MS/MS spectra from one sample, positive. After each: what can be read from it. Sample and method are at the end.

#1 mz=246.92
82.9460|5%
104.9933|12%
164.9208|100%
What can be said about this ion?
Reads as inorganic or metal-containing ion. Confidence 0.65. Retention time: 17.0 min.

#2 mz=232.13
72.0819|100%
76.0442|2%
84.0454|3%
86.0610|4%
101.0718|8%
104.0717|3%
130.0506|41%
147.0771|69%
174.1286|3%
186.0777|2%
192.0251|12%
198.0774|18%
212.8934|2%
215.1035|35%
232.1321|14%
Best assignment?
By mass alone: 147.0771 C5H11N2O3+, 130.0506 C5H8NO3+, 101.0718 C4H9N2O+, 72.0819 C4H10N+. Retention time: 13.8 min.

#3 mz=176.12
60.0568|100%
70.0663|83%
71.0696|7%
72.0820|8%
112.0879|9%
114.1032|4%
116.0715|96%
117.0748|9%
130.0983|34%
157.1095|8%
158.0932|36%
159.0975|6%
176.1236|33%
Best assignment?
By mass alone: 70.0663 C4H8N+. Retention time: 22.1 min.

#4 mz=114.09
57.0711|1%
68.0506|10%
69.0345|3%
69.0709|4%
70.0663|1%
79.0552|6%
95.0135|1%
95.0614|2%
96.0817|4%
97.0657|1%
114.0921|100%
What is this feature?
By mass alone: 70.0663 C4H8N+, 68.0506 C4H6N+. Retention time: 12.8 min.

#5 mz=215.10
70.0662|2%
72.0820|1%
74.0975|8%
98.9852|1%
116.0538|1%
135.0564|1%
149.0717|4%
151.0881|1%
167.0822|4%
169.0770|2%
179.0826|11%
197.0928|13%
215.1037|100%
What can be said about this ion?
By mass alone: 74.0975 C4H12N+, 70.0662 C4H8N+. Retention time: 11.1 min.

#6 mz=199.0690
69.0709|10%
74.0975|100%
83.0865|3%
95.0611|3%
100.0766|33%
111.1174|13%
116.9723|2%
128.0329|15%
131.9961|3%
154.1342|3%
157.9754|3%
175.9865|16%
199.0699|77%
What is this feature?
By mass alone: 100.0766 C5H10NO+, 74.0975 C4H12N+. Retention time: 11.2 min.

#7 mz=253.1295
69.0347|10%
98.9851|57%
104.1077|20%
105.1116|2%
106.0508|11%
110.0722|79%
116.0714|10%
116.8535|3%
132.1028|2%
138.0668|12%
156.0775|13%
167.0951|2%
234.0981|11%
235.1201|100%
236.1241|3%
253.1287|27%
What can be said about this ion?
By mass alone: 156.0775 C6H10N3O2+, 138.0668 C6H8N3O+, 116.0714 C5H10NO2+, 106.0508 C3H8NO3+, 104.1077 C5H14NO+. Retention time: 13.4 min.

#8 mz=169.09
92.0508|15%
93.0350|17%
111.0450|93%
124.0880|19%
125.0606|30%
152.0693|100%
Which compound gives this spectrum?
Not annotated. Retention time: 21.8 min.

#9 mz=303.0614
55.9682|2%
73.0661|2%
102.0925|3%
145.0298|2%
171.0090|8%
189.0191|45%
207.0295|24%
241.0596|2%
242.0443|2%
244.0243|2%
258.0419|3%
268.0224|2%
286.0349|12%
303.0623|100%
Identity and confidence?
Reads as metal adduct ion. Confidence 0.61. Retention time: 12.8 min.

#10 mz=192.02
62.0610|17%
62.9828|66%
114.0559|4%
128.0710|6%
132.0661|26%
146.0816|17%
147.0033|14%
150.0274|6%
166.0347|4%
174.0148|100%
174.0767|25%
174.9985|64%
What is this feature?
No annotation. Retention time: 13.6 min.

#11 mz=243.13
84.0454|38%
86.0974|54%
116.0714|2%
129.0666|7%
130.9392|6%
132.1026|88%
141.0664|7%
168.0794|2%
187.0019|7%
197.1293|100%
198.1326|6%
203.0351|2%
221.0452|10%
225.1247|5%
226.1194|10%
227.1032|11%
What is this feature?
By mass alone: 86.0974 C5H12N+, 84.0454 C4H6NO+. Retention time: 11.4 min.

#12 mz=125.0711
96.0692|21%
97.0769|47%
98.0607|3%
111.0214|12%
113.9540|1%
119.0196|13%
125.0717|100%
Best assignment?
By mass alone: 98.0607 C5H8NO+, 97.0769 C5H9N2+. Retention time: 11.2 min.

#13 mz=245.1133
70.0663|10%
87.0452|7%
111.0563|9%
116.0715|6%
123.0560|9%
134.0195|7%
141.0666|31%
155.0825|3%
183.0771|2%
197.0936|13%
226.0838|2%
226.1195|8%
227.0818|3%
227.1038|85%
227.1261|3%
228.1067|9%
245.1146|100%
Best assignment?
By mass alone: 141.0666 C6H9N2O2+, 123.0560 C6H7N2O+, 116.0715 C5H10NO2+, 111.0563 C5H7N2O+, 87.0452 C4H7O2+, 70.0663 C4H8N+. Retention time: 11.3 min.

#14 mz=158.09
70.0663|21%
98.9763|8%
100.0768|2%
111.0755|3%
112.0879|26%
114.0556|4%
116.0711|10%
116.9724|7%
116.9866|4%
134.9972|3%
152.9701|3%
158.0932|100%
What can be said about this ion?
No annotation. Retention time: 22.1 min.

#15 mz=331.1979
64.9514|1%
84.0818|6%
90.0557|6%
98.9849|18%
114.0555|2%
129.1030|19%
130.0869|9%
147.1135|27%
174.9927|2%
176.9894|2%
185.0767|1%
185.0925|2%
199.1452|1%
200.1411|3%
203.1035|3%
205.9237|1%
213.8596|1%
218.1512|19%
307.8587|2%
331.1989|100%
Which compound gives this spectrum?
By mass alone: 147.1135 C6H15N2O2+, 130.0869 C6H12NO2+, 129.1030 C6H13N2O+, 114.0555 C5H8NO2+, 90.0557 C3H8NO2+, 84.0818 C5H10N+. Retention time: 11.3 min.

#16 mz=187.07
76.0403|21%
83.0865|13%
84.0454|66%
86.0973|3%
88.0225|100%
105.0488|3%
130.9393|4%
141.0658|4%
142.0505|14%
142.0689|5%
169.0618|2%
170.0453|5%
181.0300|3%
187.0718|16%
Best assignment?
By mass alone: 142.0505 C6H8NO3+, 76.0403 C2H6NO2+. Retention time: 14.7 min.

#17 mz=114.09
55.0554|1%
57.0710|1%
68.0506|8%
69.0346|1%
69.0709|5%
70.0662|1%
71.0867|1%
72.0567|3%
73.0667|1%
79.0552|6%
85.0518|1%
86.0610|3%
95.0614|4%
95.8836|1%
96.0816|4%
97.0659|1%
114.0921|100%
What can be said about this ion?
By mass alone: 70.0662 C4H8N+, 68.0506 C4H6N+. Retention time: 14.1 min.

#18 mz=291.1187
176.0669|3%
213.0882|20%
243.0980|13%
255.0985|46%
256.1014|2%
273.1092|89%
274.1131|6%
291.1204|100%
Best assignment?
Not annotated. Retention time: 11.4 min.

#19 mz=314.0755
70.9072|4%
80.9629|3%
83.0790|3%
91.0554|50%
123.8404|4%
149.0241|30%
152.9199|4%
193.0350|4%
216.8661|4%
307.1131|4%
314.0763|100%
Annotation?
By mass alone: 91.0554 C7H7+. Retention time: 14.9 min.

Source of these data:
MS platform: Q Exactive
Preparation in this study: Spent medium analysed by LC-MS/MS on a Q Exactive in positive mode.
Sample: method: Q Exactive, positive mode, LC-MS/MS; material: spent medium; treatment: no bacteria (control); run type: medium control
Study: Avena isolates exudates uptake
